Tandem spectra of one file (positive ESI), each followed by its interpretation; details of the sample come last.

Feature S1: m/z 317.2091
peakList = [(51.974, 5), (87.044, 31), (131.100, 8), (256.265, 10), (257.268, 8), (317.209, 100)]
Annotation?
Ion formula probably C18H30NaO3+. Eluted at 323 s.

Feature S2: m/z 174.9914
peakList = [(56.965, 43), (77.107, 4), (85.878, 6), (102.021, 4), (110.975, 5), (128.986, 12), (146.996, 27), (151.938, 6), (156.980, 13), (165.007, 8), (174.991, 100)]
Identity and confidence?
Reads as inorganic or metal-containing ion. Confidence 0.80. Eluted at 22 s.

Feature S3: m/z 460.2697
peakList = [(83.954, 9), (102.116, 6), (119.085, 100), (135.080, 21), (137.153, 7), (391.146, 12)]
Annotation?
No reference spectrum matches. Tentative formulas, best first: C26H38NO6+, score 0.39. Eluted at 289 s.

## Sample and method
MS platform: Q Exactive
Run type: blank
Method: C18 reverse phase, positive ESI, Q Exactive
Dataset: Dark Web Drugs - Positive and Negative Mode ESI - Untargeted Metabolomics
